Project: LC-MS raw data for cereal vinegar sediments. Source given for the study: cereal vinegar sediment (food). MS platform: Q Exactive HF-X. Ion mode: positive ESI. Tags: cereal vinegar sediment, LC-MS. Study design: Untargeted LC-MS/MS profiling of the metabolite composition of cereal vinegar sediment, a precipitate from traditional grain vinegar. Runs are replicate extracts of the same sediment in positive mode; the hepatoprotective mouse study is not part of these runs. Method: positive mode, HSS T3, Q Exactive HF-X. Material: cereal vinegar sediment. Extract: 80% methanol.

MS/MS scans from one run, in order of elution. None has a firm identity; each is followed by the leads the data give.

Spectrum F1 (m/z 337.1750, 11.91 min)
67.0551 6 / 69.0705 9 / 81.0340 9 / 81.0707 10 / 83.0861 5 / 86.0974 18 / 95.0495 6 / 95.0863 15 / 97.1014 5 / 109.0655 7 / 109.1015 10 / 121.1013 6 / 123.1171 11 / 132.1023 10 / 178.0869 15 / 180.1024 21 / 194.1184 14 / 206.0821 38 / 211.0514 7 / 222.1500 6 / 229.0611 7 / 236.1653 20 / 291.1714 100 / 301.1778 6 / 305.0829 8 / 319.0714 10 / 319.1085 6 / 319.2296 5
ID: C17H25N2O5+; most likely C17H24N2O5 as [M+H]+. No structure assigned.
Assigned peaks: 291.1714 = C16H23N2O3+ loss of CH2O2; 236.1653 = C14H22NO2+ loss of C3H3NO3; 222.1500 = C13H20NO2+ loss of C4H5NO3; 206.0821 = C11H12NO3+ loss of C6H13NO2; 194.1184 = C11H16NO2+ loss of C6H9NO3; 180.1024 = C10H14NO2+ loss of C7H11NO3; 178.0869 = C10H12NO2+ loss of C7H13NO3; 132.1023 = C6H14NO2+; 123.1171 = C9H15+; 121.1013 = C9H13+; 109.1015 = C8H13+; 109.0655 = C7H9O+; 97.1014 = C7H13+; 95.0863 = C7H11+; 95.0495 = C6H7O+; 86.0974 = C5H12N+; 83.0861 = C6H11+; 81.0707 = C6H9+; 81.0340 = C5H5O+; 69.0705 = C5H9+; 67.0551 = C5H7+

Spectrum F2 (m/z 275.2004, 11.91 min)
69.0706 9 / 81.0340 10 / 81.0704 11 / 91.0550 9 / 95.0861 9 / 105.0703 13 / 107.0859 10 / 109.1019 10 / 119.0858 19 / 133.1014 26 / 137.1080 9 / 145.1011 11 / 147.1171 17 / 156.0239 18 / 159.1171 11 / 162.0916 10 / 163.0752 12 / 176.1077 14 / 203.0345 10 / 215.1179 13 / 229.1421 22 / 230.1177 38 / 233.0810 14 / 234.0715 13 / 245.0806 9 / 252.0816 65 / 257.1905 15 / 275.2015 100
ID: Composition C18H27O2+; not identified further.

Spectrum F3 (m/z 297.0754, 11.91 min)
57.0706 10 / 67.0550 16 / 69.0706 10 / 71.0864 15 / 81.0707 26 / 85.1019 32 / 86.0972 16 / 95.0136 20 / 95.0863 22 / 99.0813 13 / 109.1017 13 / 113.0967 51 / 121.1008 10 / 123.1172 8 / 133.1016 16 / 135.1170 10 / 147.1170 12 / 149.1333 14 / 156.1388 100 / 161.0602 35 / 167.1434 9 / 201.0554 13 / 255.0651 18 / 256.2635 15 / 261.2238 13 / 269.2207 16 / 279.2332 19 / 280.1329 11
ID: Neutral losses: C2H2O to 255.0651. Small ions: 113.0967 C7H13O+, 109.1017 C8H13+, 99.0813 C6H11O+, 95.0863 C7H11+, 95.0136 C5H3O2+, 86.0972 C5H12N+, 85.1019 C6H13+, 81.0707 C6H9+, 71.0864 C5H11+, 69.0706 C5H9+, 67.0550 C5H7+, 57.0706 C4H9+. Often a marker: 86.0972 (leucine or isoleucine immonium); isomers are possible.

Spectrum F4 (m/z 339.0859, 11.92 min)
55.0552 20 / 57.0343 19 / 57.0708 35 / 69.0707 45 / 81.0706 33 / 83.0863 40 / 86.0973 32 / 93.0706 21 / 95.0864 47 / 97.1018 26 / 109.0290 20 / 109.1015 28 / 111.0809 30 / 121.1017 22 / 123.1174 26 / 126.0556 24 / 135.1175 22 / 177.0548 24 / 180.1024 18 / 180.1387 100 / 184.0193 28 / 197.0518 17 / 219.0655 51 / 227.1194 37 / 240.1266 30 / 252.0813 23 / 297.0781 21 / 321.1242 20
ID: Small ions: 135.1175 C10H15+, 126.0556 C6H8NO2+, 123.1174 C9H15+, 121.1017 C9H13+, 111.0809 C7H11O+, 109.1015 C8H13+, 109.0290 C6H5O2+, 97.1018 C7H13+, 95.0864 C7H11+, 93.0706 C7H9+, 86.0973 C5H12N+, 83.0863 C6H11+, 81.0706 C6H9+, 69.0707 C5H9+, 57.0343 C3H5O+. Often a marker: 86.0973 (leucine or isoleucine immonium); isomers are possible.

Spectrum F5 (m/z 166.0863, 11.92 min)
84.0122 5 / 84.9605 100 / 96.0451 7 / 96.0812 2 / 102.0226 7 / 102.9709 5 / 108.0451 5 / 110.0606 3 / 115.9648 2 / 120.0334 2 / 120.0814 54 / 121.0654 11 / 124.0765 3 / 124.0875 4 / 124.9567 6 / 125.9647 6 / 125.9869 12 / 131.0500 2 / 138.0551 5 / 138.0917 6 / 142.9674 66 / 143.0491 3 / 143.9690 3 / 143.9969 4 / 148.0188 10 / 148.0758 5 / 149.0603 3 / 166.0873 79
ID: Composition C9H12NO2+; not identified further.

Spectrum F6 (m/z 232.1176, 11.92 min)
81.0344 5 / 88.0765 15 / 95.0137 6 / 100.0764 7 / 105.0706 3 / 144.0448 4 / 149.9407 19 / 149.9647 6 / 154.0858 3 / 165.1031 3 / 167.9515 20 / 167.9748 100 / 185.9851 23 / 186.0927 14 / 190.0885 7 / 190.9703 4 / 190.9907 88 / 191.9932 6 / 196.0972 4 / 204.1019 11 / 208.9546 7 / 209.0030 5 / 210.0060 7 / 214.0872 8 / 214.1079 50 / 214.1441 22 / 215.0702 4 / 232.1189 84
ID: Composition C10H18NO5+; not identified further. A better scan would help confirm this. Some main peaks are unassigned, so the spectrum may be mixed.

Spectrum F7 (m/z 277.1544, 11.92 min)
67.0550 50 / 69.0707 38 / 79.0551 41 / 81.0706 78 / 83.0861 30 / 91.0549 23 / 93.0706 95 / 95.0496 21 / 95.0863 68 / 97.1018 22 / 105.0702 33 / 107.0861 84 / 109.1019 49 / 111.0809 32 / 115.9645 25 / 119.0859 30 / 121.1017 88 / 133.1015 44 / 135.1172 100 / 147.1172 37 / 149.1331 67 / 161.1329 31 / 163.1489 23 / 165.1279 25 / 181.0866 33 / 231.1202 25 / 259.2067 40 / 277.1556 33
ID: Tentative composition C15H21N2O3+.
Assigned peaks: 277.1556 = C15H21N2O3+ (precursor); 181.0866 = C10H13O3+ loss of C5H8N2; 165.1279 = C11H17O+ loss of C4H4N2O2; 163.1489 = C12H19+ loss of C3H2N2O3; 161.1329 = C12H17+ loss of C3H4N2O3; 149.1331 = C11H17+ loss of C4H4N2O3; 147.1172 = C11H15+ loss of C4H6N2O3; 135.1172 = C10H15+ loss of C5H6N2O3; 133.1015 = C10H13+ loss of C5H8N2O3; 121.1017 = C9H13+ loss of C6H8N2O3; 119.0859 = C9H11+ loss of C6H10N2O3; 111.0809 = C7H11O+ loss of C8H10N2O2; 109.1019 = C8H13+ loss of C7H8N2O3; 107.0861 = C8H11+ loss of C7H10N2O3; 105.0702 = C8H9+ loss of C7H12N2O3; 97.1018 = C7H13+ loss of C8H8N2O3; 95.0863 = C7H11+ loss of C8H10N2O3; 95.0496 = C6H7O+ loss of C9H14N2O2; 93.0706 = C7H9+ loss of C8H12N2O3; 91.0549 = C7H7+ loss of C8H14N2O3; 83.0861 = C6H11+ loss of C9H10N2O3; 81.0706 = C6H9+ loss of C9H12N2O3; 79.0551 = C6H7+ loss of C9H14N2O3; 69.0707 = C5H9+; 67.0550 = C5H7+

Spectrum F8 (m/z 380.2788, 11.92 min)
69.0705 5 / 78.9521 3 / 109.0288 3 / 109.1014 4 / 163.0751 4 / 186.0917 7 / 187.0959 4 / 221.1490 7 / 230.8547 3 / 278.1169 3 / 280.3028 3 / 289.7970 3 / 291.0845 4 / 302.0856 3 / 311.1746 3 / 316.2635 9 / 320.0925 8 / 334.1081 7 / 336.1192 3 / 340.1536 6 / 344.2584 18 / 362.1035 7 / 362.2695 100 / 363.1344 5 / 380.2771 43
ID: C22H38NO4+; most likely C22H37NO4 as [M+H]+. No structure assigned.
Assigned peaks: 380.2771 = C22H38NO4+ (precursor); 362.2695 = C22H36NO3+ loss of H2O; 186.0917 = C12H12NO+ loss of C10H26O3; 69.0705 = C5H9+

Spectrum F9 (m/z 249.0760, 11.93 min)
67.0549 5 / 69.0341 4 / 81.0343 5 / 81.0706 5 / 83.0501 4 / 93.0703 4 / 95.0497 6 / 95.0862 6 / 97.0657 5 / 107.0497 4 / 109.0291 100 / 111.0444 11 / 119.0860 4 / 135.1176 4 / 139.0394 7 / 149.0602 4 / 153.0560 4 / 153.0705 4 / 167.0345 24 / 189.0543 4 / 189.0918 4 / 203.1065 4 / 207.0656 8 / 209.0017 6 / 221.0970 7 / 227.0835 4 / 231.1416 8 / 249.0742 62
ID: Ranked ion formulas (unconfirmed): C13H13O5+ 0.84. The first would be C13H12O5 as [M+H]+. If C13H13O5+: peaks explained: 207.0656 C11H11O4+, 167.0345 C8H7O4+, 153.0705 C12H9+, 153.0560 C8H9O3+, 139.0394 C7H7O3+, 111.0444 C6H7O2+, 109.0291 C6H5O2+, 97.0657 C6H9O+, 95.0497 C6H7O+, 81.0706 C6H9+, 81.0343 C5H5O+, 67.0549 C5H7+.

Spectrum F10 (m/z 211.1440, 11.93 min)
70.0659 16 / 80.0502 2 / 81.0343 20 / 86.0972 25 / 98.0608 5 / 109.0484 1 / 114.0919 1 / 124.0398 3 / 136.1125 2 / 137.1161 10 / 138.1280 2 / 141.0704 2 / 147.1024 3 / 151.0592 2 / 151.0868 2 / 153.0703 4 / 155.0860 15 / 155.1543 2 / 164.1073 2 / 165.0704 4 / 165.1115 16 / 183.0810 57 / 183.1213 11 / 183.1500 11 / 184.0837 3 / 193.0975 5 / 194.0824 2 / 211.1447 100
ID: C11H19N2O2+; most likely C11H18N2O2 as [M+H]+. No structure assigned.

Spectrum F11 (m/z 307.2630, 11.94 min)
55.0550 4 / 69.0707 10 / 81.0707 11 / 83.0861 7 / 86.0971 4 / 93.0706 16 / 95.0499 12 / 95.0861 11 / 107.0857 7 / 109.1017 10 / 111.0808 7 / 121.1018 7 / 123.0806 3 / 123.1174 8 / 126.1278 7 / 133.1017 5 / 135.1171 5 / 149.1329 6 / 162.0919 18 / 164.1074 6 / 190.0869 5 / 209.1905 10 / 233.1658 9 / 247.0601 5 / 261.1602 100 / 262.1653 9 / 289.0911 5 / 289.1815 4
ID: C20H35O2+; most likely C20H34O2 as [M+H]+. No structure assigned.

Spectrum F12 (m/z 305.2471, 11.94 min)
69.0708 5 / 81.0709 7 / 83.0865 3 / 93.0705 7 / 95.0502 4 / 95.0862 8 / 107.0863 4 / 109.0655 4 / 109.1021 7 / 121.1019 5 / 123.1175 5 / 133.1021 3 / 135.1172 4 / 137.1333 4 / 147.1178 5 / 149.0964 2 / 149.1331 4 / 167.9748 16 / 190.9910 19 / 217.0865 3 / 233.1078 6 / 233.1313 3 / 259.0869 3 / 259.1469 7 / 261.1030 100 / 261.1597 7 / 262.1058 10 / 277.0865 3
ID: C20H33O2+; most likely C20H32O2 as [M+H]+. No structure assigned. Some main peaks are unassigned, so the spectrum may be mixed.

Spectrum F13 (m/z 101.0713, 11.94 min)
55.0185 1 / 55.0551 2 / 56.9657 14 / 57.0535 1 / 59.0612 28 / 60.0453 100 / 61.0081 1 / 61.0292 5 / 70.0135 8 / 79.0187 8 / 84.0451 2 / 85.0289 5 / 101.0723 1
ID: Tentative composition C4H9N2O+.
Assigned peaks: 101.0723 = C4H9N2O+ (precursor); 60.0453 = C2H6NO+ loss of C2H3N; 59.0612 = C2H7N2+ loss of C2H2O

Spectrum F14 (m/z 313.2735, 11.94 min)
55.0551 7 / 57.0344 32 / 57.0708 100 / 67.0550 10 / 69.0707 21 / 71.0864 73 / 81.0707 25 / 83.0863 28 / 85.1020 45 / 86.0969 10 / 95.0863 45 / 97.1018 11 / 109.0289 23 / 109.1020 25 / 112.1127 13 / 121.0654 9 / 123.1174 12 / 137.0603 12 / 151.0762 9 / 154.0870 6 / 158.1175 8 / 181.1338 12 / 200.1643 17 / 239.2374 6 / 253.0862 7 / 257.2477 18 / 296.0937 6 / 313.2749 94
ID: Likely the lipid MG 16:0 (C19H38O4, [M+H-H2O]+).
Assigned peaks: 313.2749 = C19H37O3+ (precursor); 257.2477 = C16H33O2+ loss of C3H4O; 239.2374 = C16H31O+ loss of C3H6O2; 123.1174 = C9H15+ loss of C10H22O3; 121.0654 = C8H9O+ loss of C11H28O2; 109.1020 = C8H13+; 97.1018 = C7H13+; 95.0863 = C7H11+; 85.1020 = C6H13+; 83.0863 = C6H11+; 81.0707 = C6H9+; 71.0864 = C5H11+; 69.0707 = C5H9+; 67.0550 = C5H7+; 57.0708 = C4H9+; 57.0344 = C3H5O+; 55.0551 = C4H7+

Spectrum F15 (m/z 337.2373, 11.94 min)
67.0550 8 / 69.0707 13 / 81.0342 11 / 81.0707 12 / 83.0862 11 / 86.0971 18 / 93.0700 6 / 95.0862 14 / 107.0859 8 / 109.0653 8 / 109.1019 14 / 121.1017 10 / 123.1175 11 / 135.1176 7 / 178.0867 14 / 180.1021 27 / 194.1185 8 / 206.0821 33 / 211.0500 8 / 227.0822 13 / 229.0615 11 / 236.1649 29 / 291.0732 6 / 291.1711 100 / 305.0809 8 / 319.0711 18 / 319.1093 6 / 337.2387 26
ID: Small ions: 135.1176 C10H15+, 123.1175 C9H15+, 121.1017 C9H13+, 109.1019 C8H13+, 109.0653 C7H9O+, 107.0859 C8H11+, 95.0862 C7H11+, 93.0700 C7H9+, 86.0971 C5H12N+, 83.0862 C6H11+, 81.0707 C6H9+, 81.0342 C5H5O+, 69.0707 C5H9+, 67.0550 C5H7+. Often a marker: 86.0971 (leucine or isoleucine immonium); isomers are possible.

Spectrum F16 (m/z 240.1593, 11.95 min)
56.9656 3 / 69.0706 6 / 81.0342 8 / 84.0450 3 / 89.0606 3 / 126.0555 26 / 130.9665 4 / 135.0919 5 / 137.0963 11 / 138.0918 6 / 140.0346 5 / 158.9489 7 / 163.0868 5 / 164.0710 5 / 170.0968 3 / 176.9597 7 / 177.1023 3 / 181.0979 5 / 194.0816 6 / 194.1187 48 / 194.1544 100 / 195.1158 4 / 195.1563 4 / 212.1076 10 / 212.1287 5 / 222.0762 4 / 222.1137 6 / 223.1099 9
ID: C13H22NO3+; most likely C13H21NO3 as [M+H]+. No structure assigned. Likely class: Carboxylic acids and derivatives.
Assigned peaks: 212.1287 = C11H18NO3+ loss of C2H4; 194.1544 = C12H20NO+ loss of CH2O2; 194.1187 = C11H16NO2+ loss of C2H6O; 140.0346 = C6H6NO3+ loss of C7H16; 138.0918 = C8H12NO+ loss of C5H10O2; 137.0963 = C9H13O+ loss of C4H9NO2; 126.0555 = C6H8NO2+ loss of C7H14O; 81.0342 = C5H5O+ loss of C8H17NO2; 69.0706 = C5H9+ loss of C8H13NO3

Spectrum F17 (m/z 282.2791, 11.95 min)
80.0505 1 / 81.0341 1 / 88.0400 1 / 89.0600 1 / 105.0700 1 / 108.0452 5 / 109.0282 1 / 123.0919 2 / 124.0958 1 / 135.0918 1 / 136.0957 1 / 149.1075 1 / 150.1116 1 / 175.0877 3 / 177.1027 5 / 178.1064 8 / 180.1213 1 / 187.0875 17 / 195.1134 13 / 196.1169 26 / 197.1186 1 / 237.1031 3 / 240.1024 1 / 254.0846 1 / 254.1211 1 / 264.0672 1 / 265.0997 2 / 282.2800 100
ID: Unknown.

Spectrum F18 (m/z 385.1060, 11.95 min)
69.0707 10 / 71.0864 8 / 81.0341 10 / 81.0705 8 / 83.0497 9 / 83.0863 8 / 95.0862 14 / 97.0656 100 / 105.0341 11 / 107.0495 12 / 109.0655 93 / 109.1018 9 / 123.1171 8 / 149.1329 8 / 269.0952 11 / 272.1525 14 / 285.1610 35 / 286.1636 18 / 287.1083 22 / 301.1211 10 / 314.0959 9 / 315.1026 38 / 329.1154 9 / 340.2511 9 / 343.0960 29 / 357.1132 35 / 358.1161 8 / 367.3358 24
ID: Neutral losses: CO to 357.1132. Small ions: 149.1329 C11H17+, 123.1171 C9H15+, 109.1018 C8H13+, 109.0655 C7H9O+, 107.0495 C7H7O+, 97.0656 C6H9O+, 95.0862 C7H11+, 83.0863 C6H11+, 83.0497 C5H7O+, 81.0705 C6H9+, 81.0341 C5H5O+, 71.0864 C5H11+, 69.0707 C5H9+.

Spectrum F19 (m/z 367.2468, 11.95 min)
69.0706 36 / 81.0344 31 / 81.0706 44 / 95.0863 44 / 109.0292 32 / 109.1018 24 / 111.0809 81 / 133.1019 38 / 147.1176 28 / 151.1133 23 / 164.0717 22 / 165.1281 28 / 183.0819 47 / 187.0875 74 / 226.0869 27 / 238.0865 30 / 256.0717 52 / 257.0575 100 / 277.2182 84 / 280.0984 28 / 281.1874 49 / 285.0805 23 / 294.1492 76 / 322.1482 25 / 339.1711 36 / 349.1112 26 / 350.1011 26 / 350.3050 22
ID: Tentative composition C21H35O5+. A better scan would help confirm this.
